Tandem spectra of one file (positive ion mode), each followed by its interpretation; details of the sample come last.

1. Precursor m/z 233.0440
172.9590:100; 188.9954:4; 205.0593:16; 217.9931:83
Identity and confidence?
Reads as inorganic or metal-containing ion. Retention 86.4 min. Collision energy 35.

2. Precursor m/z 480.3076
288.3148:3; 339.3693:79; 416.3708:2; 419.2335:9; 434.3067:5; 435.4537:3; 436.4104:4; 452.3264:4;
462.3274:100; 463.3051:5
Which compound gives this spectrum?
The ion is C23H47NO7P+. A better scan would help confirm this. Some main peaks are unassigned, so the spectrum may be mixed. Retention 86.4 min. Collision energy 35.

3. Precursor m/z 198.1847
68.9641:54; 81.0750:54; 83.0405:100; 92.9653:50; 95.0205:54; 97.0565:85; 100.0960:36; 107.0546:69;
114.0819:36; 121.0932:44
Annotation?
Tentative composition C12H24NO+. A better scan would help confirm this. Some main peaks are unassigned, so the spectrum may be mixed. The spectrum may be mixed. Retention 86.5 min. Collision energy 35.

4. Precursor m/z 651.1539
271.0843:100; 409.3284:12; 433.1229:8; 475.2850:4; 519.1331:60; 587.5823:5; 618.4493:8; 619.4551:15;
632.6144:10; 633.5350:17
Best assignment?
Tentative formulas, best first: C23H32N4O16P+ (35% of fragment height). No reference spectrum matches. Retention 86.5 min. Collision energy 35.

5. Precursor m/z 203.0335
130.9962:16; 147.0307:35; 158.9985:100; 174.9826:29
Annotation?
The ion is C11H7O4+. A better scan would help confirm this. Some main peaks are unassigned, so the spectrum may be mixed. Retention 86.7 min. Collision energy 35.

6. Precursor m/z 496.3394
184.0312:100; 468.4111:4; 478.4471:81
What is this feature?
Tentative composition C24H51NO7P+. A better scan would help confirm this. Retention 86.7 min. Collision energy 35.

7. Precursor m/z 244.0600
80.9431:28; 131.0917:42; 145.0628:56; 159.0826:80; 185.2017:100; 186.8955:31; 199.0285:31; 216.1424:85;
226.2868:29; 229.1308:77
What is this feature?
Tentative composition C13H10NO4+. This ion alone may not settle the call. Some main peaks are unassigned, so the spectrum may be mixed. Retention 86.8 min. Collision energy 35.

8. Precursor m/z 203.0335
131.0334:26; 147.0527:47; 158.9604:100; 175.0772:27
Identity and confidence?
Tentative composition C11H7O4+. A better scan would help confirm this. Some main peaks are unassigned, so the spectrum may be mixed. Retention 87.2 min. Collision energy 35.

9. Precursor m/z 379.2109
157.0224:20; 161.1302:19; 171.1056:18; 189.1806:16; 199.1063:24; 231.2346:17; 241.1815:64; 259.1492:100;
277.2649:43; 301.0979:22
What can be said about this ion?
Tentative composition C21H31O6+. A better scan would help confirm this. Some main peaks are unassigned, so the spectrum may be mixed. Retention 87.4 min. Collision energy 35.

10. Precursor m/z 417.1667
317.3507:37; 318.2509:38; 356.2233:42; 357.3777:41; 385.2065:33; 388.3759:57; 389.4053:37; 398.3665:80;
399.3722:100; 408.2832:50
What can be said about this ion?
Tentative composition C21H30KO6+. This ion alone may not settle the call. Some main peaks are unassigned, so the spectrum may be mixed. Retention 87.5 min. Collision energy 35.

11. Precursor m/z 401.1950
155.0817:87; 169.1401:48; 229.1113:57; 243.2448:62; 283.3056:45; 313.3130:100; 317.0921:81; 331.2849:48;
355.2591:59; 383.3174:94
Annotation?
Fragments with one fitting formula: 155.0817 C7H11N2O2+. No formula scored well. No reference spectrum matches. Retention 88.1 min. Collision energy 35.

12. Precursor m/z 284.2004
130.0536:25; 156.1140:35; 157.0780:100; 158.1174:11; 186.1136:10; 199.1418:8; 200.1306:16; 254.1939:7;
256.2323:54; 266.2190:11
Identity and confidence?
Tentative composition C19H26NO+. A better scan would help confirm this. Some main peaks are unassigned, so the spectrum may be mixed. Retention 88.4 min. Collision energy 35.

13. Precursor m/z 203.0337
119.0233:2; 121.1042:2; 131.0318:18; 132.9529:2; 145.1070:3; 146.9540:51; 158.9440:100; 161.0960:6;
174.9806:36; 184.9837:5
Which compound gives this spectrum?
Reads as inorganic or metal-containing ion. The spectrum may be mixed. Retention 88.4 min. Collision energy 35.

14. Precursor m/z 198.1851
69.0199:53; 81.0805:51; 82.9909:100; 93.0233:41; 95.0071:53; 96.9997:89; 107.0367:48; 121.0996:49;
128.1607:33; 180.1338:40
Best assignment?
Tentative composition C12H24NO+. Some main peaks are unassigned, so the spectrum may be mixed. Retention 88.7 min. Collision energy 35.

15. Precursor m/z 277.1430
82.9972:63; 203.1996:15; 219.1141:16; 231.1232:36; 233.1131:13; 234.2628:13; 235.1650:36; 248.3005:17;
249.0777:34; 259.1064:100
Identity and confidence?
Tentative composition C16H21O4+. The call may need more than this one scan. Some main peaks are unassigned, so the spectrum may be mixed. Retention 88.7 min. Collision energy 35.

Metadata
Listed for the study as a whole: Petroselinum crispum, blank sample
Instrument: LTQ-FT (Thermo Fisher Scientific)
Sample metadata: organism: Petroselinum crispum; tissue: root; treatment: cultivation shelf grown; cultivar: Paramount
Dataset: LC-MS analysis of parsley
